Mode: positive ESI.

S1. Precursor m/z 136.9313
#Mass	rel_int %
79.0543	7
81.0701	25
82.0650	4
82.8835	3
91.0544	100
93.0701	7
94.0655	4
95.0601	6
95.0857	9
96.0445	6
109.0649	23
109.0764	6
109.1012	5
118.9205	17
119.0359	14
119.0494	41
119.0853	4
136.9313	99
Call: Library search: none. No formula scored well. Neutral losses: H2O to 118.9205. Retention time: 286 s.

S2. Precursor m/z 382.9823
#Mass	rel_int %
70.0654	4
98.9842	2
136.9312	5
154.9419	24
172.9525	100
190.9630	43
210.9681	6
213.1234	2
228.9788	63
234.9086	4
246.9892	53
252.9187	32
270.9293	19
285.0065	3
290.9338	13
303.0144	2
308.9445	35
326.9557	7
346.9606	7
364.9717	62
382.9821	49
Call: Likely inorganic or metal-containing ion. Retention time: 295 s.

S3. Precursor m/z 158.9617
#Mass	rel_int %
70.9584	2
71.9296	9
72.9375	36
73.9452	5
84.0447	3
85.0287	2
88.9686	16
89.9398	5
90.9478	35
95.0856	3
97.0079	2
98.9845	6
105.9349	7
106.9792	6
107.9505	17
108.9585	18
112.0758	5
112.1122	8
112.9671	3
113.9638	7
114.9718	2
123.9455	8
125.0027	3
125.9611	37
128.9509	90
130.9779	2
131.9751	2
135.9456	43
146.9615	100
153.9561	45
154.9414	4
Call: Likely inorganic or metal-containing ion. Retention time: 293 s.

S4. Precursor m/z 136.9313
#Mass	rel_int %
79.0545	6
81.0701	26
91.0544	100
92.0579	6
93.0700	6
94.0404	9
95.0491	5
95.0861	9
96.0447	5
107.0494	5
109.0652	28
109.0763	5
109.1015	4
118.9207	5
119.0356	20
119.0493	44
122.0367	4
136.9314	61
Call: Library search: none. No formula scored well. Retention time: 295 s.

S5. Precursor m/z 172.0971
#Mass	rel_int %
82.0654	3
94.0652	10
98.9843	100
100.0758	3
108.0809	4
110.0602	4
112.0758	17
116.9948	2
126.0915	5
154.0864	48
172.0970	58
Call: Composition C8H14NO3+; not identified further. Retention time: 293 s.

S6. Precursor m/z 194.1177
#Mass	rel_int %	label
107.0493	11	C7H7O+ (C4H9NO lost)
115.0367	2
135.0442	98	C8H7O2+ (C3H9N lost)
170.9145	6
188.9249	24
194.1179	100	C11H16NO2+ (precursor)
Call: Tentatively (4-carboxyphenyl)methyl-trimethylazanium, C[N+](C)(C)Cc1ccc(C(=O)O)cc1 (C11H16NO2, [M]+). Retention time: 288 s.
Chance of each structure for C11H16NO2 [M]+: (4-carboxyphenyl)methyl-trimethylazanium, C[N+](C)(C)Cc1ccc(C(=O)O)cc1, p=0.53 | (3-carboxyphenyl)methyl-trimethylazanium, C[N+](C)(C)Cc1cccc(C(=O)O)c1, p=0.03 | not listed, p=0.44

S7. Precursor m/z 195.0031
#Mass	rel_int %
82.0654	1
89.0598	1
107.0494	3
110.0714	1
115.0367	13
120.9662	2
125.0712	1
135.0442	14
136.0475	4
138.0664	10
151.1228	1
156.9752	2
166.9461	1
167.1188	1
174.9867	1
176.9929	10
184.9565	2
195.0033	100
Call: Likely formula C3H9O6P ([M+Na]+, ion C3H9NaO6P+). Retention time: 290 s.

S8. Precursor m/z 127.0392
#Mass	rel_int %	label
71.0495	11	C4H7O+ (C2O2 lost)
81.0338	28	C5H5O+ (CH2O2 lost)
81.0702	2
83.0494	2
84.0447	2
85.0286	2
98.9843	78
99.0442	16	C5H7O2+ (CO lost)
109.0286	47	C6H5O2+ (H2O lost)
110.0238	6
116.9727	2
116.9948	2
127.0393	100	C6H7O3+ (precursor)
Call: Composition C6H7O3+; not identified further. Retention time: 301 s.

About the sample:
Organism: Penicillium
Acquired on: Q Exactive
Extract: methanol-water (1:1)
Method: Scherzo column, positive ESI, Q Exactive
Material: fungal Mycelia
Time: 24 h
Project: Tomato Endophyte Positive Mode
